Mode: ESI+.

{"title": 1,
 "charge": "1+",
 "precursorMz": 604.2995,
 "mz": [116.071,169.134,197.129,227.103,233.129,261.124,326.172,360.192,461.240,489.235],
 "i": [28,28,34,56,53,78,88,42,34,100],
 "annotation": ["C5H10NO2+","C9H17N2O+","C10H17N2O2+","C10H15N2O4+","C13H17N2O2+","C14H17N2O3+","C15H24N3O5+","C19H26N3O4+","C23H33N4O6+ (loss of C6H9NO3)","C24H33N4O7+ (loss of C5H9NO2)"]}
Assignment: Likely beta-casochemotide-1, CC(C)C(NC(=O)C1CCCN1C(=O)C(N)Cc1ccc(O)cc1)C(=O)NC(CCC(=O)O)C(=O)N1CCCC1C(=O)O or a close isomer (C29H41N5O9, [M+H]+). Class: Polypeptides. Estimated probability 0.73. It comes off at 2.3 min.
Chance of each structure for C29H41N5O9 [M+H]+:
- beta-casochemotide-1, CC(C)C(NC(=O)C1CCCN1C(=O)C(N)Cc1ccc(O)cc1)C(=O)NC(CCC(=O)O)C(=O)N1CCCC1C(=O)O 0.73
- none of these 0.27

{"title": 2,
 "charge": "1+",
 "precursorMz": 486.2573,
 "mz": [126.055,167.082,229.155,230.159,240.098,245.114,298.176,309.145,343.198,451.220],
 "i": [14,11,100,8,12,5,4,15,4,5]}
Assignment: Fragments with one fitting formula: 126.055 C6H8NO2+. It comes off at 2.3 min.

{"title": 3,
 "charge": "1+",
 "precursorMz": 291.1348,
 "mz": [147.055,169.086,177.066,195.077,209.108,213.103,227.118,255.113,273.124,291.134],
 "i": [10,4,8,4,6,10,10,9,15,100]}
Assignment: Neutral losses: H2O to 273.124, 2 H2O to 255.113, CH2O2 + H2O to 227.118. Ranked ion formulas (unconfirmed): C15H19N2O4+ 0.85. If right, neutral C15H18N2O4, [M+H]+. Under C15H19N2O4+: assigned ions: 273.124 C15H17N2O3+, 255.113 C15H15N2O2+, 227.118 C14H15N2O+, 213.103 C13H13N2O+, 209.108 C14H13N2+, 195.077 C9H11N2O3+, 177.066 C9H9N2O2+, 169.086 C9H13O3+, 147.055 C8H7N2O+. It comes off at 2.4 min.

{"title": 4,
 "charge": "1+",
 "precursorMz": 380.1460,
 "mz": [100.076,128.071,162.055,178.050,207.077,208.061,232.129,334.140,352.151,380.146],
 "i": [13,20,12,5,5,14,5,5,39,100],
 "annotation": ["C5H10NO+","C6H10NO2+","C9H8NO2+","C9H8NO3+","C10H11N2O3+ (loss of C7H11NO4)","C10H10NO4+ (loss of C7H12N2O3)","C9H18N3O4+ (loss of C8H4O3)","C16H20N3O5+ (loss of CH2O2)","C16H22N3O6+ (loss of CO)","C17H22N3O7+ precursor"]}
Assignment: Ion C17H22N3O7+, likely [M+H]+ of C17H21N3O7; structure open. Estimated probability 0.88. It comes off at 3.6 min.
Chance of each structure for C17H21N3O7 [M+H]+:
- O=CN(O)CCCCC(NC(=O)C1COC(c2ccccc2O)=N1)C(=O)O (in silico) 0.10
- none of these 0.90

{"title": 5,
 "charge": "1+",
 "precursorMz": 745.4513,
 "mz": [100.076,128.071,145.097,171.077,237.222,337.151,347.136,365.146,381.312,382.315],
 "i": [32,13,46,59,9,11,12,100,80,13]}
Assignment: Fragments with one fitting formula: 145.097 C6H13N2O2+, 128.071 C6H10NO2+, 100.076 C5H10NO+. It comes off at 7.2 min.

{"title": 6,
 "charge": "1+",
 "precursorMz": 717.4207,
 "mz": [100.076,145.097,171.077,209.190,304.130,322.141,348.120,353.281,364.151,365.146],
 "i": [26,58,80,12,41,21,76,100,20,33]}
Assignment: Fragments with one fitting formula: 100.076 C5H10NO+. It comes off at 7.3 min.

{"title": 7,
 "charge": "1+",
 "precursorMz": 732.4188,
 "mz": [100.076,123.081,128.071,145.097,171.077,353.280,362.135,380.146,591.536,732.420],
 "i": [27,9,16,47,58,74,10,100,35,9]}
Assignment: Fragments with one fitting formula: 145.097 C6H13N2O2+, 128.071 C6H10NO2+, 100.076 C5H10NO+. It comes off at 7.4 min.

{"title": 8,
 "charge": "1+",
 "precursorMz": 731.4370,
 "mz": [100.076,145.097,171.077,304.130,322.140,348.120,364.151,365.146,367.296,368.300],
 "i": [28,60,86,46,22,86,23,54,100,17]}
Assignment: Fragments with one fitting formula: 145.097 C6H13N2O2+, 100.076 C5H10NO+. Ranked ion formulas (unconfirmed): C42H59N4O7+ 0.15. It comes off at 7.5 min.

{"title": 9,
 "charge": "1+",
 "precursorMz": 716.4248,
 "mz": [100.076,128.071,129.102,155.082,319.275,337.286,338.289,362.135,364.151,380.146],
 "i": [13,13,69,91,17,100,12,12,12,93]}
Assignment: Fragments with one fitting formula: 129.102 C6H13N2O+, 128.071 C6H10NO2+, 100.076 C5H10NO+. It comes off at 7.5 min.

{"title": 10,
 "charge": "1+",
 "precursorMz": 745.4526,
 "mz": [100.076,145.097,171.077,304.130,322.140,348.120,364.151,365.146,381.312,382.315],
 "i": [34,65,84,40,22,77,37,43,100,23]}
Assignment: Fragments with one fitting formula: 145.097 C6H13N2O2+, 100.076 C5H10NO+. It comes off at 7.7 min.

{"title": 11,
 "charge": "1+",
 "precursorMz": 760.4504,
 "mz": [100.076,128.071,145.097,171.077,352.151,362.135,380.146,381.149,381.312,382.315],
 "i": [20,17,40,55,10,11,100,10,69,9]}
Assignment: Fragments with one fitting formula: 145.097 C6H13N2O2+, 128.071 C6H10NO2+, 100.076 C5H10NO+. It comes off at 7.8 min.

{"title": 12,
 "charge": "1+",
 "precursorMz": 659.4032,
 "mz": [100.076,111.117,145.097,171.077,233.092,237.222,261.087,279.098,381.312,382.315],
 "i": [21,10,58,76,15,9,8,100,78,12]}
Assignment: Fragments with one fitting formula: 145.097 C6H13N2O2+, 111.117 C8H15+, 100.076 C5H10NO+. It comes off at 8.2 min.

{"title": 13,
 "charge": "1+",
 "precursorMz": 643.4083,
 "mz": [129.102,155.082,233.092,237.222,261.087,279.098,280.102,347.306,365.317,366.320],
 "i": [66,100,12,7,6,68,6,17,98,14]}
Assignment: Fragments with one fitting formula: 155.082 C7H11N2O2+, 129.102 C6H13N2O+. It comes off at 8.2 min.

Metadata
Organism: Streptomyces sp.
Mass spectrometer: Q Exactive
Run details: material: culture extract; medium: ISP-2 agar; extract: methanol; method: C18 reversed phase, positive mode DDA, Q Exactive; time: 14 days
Study: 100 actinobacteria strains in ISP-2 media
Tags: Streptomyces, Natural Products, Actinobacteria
